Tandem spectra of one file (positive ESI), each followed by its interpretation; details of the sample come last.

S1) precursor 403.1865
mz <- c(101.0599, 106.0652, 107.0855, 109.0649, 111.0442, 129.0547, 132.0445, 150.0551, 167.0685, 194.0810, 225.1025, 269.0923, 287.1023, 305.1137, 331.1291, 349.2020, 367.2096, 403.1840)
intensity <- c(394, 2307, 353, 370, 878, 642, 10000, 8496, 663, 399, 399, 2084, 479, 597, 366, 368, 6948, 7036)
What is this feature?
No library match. No confident formula. Mass differences fit HCl to 367.2096. Fragments with one fitting formula: 111.0442 C6H7O2+, 106.0652 C7H8N+. RT 431 s.

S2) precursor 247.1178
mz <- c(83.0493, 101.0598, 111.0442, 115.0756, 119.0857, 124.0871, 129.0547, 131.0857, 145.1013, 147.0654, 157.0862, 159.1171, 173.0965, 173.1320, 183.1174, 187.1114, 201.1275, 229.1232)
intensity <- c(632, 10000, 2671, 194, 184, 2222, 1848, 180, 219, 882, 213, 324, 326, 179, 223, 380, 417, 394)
assignment <- c("C5H7O+", "C5H9O2+", "C6H7O2+", NA, NA, NA, NA, NA, NA, NA, NA, NA, NA, NA, NA, NA, NA, NA)
Which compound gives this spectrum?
Best ion formula, uncertain: C11H19O6+. Confidence 0.67. RT 427 s.

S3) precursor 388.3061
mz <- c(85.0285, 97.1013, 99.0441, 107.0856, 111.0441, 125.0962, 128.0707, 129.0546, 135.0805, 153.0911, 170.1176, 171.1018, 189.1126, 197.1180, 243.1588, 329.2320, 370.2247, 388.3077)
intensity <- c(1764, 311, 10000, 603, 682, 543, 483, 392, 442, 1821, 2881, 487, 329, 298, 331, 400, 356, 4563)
assignment <- c("C4H5O2+", NA, "C5H7O2+", "C8H11+", "C6H7O2+", "C8H13O+", "C6H10NO2+", NA, "C9H11O+", "C9H13O2+", "C9H16NO2+", "C9H15O3+", NA, NA, NA, NA, NA, "C21H42NO5+ (precursor)")
What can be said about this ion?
Best ion formula, uncertain: C21H42NO5+. Confidence 0.57. RT 443 s.

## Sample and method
Source given for the study: environmental samples
MS platform: Q Exactive
Study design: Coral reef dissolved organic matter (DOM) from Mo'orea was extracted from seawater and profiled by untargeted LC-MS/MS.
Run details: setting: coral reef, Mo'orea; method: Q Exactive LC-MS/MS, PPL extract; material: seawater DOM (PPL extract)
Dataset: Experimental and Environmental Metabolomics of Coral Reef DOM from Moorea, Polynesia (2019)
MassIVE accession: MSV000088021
